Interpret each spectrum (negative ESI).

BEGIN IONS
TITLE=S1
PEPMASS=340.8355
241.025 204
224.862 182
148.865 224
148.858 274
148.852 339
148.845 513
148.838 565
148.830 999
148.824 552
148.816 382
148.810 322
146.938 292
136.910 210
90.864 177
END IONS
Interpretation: Likely inorganic or metal-containing ion. The spectrum may be mixed. It comes off at 0.1 min. Energy setting: 30.

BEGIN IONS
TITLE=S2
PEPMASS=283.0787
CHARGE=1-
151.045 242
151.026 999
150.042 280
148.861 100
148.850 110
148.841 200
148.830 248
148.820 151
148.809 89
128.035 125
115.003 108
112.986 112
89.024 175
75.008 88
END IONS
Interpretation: Formula: undetermined. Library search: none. It comes off at 0.6 min. Energy setting: 30.

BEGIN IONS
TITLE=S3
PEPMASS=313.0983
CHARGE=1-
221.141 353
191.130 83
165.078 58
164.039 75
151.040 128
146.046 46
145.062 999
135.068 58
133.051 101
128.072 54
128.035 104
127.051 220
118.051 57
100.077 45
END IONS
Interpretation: Best ion formula, uncertain: C12H17N4O4S-. Class: Carboxylic acids and derivatives. The spectrum may be mixed. It comes off at 0.6 min. Energy setting: 30.
Fragment ions: 221.141 = C11H17N4O- (loss of CO3S) | 191.130 = C10H15N4- | 165.078 = C7H9N4O- | 164.039 = C5H10NO3S- | 151.040 = C8H7O3- | 146.046 = C5H8NO4- | 145.062 = C5H9N2O3- | 135.068 = C6H7N4- | 133.051 = C5H9O4- | 128.072 = C6H10NO2- | 128.035 = C5H6NO3- | 127.051 = C5H7N2O2- | 118.051 = C4H8NO3- | 100.077 = C5H10NO-

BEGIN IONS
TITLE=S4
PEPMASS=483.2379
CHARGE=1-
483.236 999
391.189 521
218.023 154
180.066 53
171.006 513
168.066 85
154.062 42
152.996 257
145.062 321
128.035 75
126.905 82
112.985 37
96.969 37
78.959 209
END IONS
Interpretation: Likely formula C21H41O10P ([M-H]-, ion C21H40O10P-). Class: Glycerophospholipids. It comes off at 0.6 min. Energy setting: 30.
Fragment ions: 483.236 = C21H40O10P- (precursor) | 391.189 = C18H32O7P- (loss of C3H8O3) | 218.023 = C11H6O5-• | 171.006 = C3H8O6P- | 152.996 = C3H6O5P- | 96.969 = H2O4P- | 78.959 = O3P-

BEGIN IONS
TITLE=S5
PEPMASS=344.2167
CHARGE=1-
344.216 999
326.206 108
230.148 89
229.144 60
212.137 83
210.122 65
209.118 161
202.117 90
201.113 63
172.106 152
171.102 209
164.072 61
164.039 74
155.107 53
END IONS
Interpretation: Best ion formula, uncertain: C18H31O6-. What was isolated is the M+1 isotope of that ion. It comes off at 0.7 min. Energy setting: 30.

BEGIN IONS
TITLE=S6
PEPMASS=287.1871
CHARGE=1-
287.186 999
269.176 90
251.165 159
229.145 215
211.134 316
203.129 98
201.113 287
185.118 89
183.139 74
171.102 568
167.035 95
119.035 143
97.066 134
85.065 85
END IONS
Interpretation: A weak lead: FA 15:1;O3, C15H28O5, [M-H]-. It comes off at 0.8 min. Energy setting: 30.
Fragment ions: 287.186 = C15H27O5- (precursor) | 269.176 = C15H25O4- (loss of H2O) | 251.165 = C15H23O3- (loss of 2 H2O) | 229.145 = C12H21O4- (loss of C3H6O) | 211.134 = C12H19O3- (loss of C3H8O2) | 203.129 = C10H19O4- (loss of C5H8O) | 201.113 = C10H17O4- (loss of C5H10O) | 185.118 = C10H17O3- | 183.139 = C11H19O2- | 171.102 = C9H15O3- | 119.035 = C4H7O4- | 97.066 = C6H9O- | 85.065 = C5H9O-

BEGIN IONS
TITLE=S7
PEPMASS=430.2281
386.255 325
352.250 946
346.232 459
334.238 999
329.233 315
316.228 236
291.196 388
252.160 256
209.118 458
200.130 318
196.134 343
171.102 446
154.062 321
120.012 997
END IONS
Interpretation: Formula: undetermined. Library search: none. It comes off at 0.8 min. Energy setting: 30.

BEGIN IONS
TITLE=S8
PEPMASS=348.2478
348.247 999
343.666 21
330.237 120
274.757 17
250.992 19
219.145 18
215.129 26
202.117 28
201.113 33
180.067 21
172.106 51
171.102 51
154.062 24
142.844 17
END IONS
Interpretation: The ion is C18H35O6-. What was isolated is the M+1 isotope of that ion. It comes off at 0.9 min. Energy setting: 30.

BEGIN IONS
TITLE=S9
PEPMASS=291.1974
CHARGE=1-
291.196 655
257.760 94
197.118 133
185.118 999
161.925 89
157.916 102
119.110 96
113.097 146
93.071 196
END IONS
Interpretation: Best ion formula, uncertain: C18H27O3-. It comes off at 1.0 min. Energy setting: 30.
Fragment ions: 291.196 = C18H27O3- (precursor) | 197.118 = C11H17O3- (loss of C7H10) | 185.118 = C10H17O3- | 113.097 = C7H13O- | 93.071 = C7H9-

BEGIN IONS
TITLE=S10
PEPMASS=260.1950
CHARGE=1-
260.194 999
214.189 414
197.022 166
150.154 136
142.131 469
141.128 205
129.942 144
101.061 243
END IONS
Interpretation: The ion is C14H27O4-. What was isolated is the M+1 isotope of that ion. It comes off at 1.2 min. Energy setting: 30.

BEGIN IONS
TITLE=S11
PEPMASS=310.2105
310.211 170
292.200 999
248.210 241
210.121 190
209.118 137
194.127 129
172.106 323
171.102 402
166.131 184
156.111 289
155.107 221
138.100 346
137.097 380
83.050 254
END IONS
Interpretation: The ion is C18H29O4-. What was isolated is the M+1 isotope of that ion. It comes off at 1.4 min. Energy setting: 30.

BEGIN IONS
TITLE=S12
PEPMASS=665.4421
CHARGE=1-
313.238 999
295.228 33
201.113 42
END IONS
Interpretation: Tentative formulas, best first: C36H61N2O9- (score 0.12, explains 70%). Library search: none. It comes off at 1.4 min. Energy setting: 30.

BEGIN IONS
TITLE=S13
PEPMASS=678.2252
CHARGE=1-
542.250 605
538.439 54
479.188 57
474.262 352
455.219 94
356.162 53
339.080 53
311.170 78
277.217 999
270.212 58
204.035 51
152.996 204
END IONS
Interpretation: Tentative formulas, best first: C32H42NO11P2- (score 0.28, explains 95%). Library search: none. It comes off at 1.7 min. Energy setting: 30.

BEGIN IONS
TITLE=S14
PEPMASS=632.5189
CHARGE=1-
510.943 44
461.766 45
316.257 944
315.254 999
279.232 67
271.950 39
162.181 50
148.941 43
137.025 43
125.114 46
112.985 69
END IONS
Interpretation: Best ion formula, uncertain: C36H71O8-. What was isolated is the M+1 isotope of that ion. It comes off at 1.9 min. Energy setting: 30.

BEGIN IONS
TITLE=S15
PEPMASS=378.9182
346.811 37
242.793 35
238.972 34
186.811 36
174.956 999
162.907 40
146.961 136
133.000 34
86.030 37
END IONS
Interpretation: Likely inorganic or metal-containing ion. It comes off at 3.0 min. Energy setting: 30.

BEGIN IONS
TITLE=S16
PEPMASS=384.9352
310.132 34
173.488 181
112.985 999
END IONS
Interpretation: Likely inorganic or metal-containing ion. A better scan would help confirm this. It comes off at 3.9 min. Energy setting: 30.

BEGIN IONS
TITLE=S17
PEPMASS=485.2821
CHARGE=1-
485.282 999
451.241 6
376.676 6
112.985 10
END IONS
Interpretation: Best ion formula, uncertain: C36H37O-. Possibly formed in the source. It comes off at 4.7 min. Energy setting: 30.

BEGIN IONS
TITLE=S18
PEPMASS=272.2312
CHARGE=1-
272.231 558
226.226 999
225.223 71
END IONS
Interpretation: The ion is C16H31O3-. What was isolated is the M+1 isotope of that ion. It comes off at 5.0 min. Energy setting: 30.

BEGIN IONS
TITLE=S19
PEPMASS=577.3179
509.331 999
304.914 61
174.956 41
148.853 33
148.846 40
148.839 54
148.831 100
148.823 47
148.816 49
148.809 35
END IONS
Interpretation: Tentative formulas, best first: C35H45O7- (score 0.21, explains 27%). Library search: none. It comes off at 6.2 min. Energy setting: 30.

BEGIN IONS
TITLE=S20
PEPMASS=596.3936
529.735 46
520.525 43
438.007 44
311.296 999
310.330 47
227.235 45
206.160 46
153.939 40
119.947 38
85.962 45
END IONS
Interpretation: Best ion formula, uncertain: C29H59NO9P-. It comes off at 6.8 min. Energy setting: 30.
Fragment ions: 311.296 = C20H39O2-

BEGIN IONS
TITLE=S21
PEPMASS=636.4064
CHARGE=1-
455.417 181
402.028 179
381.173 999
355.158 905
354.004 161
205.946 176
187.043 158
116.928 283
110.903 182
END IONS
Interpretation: Tentative formulas, best first: C34H58N3O6S- (score 0.11, explains 56%). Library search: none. It comes off at 7.1 min. Energy setting: 30.

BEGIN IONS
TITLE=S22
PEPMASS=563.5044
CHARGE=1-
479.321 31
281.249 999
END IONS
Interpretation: Best ion formula, uncertain: C36H67O4-. It comes off at 7.2 min. Energy setting: 30.
Fragment ions: 281.249 = C18H33O2-

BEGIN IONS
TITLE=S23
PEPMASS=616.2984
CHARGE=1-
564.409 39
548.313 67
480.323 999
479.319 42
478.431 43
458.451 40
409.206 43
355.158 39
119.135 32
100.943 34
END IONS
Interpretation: Tentative formulas, best first: C33H48NO6P2- (score 0.13, explains 66%). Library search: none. It comes off at 7.3 min. Energy setting: 30.

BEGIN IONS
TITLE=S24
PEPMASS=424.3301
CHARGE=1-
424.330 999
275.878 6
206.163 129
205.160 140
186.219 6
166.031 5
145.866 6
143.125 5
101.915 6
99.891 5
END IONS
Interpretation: Likely formula C29H44O2 ([M-H]-, ion C29H43O2-). What was isolated is the M+1 isotope of that ion. It comes off at 7.8 min. Energy setting: 30.

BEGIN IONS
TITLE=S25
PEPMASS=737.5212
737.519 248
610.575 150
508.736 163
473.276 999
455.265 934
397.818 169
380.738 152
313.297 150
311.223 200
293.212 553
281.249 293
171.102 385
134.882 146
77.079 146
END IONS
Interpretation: Tentative formulas, best first: C42H73O10- (score 0.67, explains 53%). The first would be C42H74O10 as [M-H]-. If C42H73O10-: main product ions: 473.276 C24H41O9-, 455.265 C24H39O8-, 311.223 C18H31O4-, 293.212 C18H29O3-, 281.249 C18H33O2-, 171.102 C9H15O3-. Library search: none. It comes off at 8.3 min. Energy setting: 30.

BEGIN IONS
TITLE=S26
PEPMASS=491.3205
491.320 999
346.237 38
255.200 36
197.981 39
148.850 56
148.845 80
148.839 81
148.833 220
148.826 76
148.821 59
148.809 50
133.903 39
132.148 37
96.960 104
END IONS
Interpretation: Likely formula C29H48O4S ([M-H]-, ion C29H47O4S-). It comes off at 8.4 min. Energy setting: 30.

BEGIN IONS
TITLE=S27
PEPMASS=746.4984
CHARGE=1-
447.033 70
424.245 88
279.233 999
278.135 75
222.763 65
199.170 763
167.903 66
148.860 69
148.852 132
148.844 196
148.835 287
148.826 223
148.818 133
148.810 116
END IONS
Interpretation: Likely formula C38H72NO8P ([M+HCOO]-, ion C39H73NO10P-). Class: Glycerophospholipids. It comes off at 9.3 min. Energy setting: 30.
Fragment ions: 424.245 = C19H39NO7P- | 279.233 = C18H31O2- | 199.170 = C12H23O2-

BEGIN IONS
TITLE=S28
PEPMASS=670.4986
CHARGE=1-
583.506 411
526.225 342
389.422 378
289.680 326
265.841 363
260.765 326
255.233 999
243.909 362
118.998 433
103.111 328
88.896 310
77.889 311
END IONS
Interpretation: Best ion formula, uncertain: C38H69O9-. What was isolated is the M+1 isotope of that ion. It comes off at 9.5 min. Energy setting: 30.

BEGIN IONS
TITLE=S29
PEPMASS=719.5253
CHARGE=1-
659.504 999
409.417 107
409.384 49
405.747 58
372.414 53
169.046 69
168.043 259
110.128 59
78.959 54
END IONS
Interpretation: Best ion formula, uncertain: C38H74N2O8P-. What was isolated is the M+2 isotope of that ion. It comes off at 9.6 min. Energy setting: 30.

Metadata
Organism or sample type: Helicoverpa armigera
Instrument: Thermo Fusion Tribrid Orbitrap
Study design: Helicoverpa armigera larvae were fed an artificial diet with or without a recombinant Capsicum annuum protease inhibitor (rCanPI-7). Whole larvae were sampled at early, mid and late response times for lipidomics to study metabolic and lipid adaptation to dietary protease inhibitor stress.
This injection: method: negative mode; medium: artificial diet; material: whole larvae; time: late response (48 h); treatment: artificial diet (control)
Dataset: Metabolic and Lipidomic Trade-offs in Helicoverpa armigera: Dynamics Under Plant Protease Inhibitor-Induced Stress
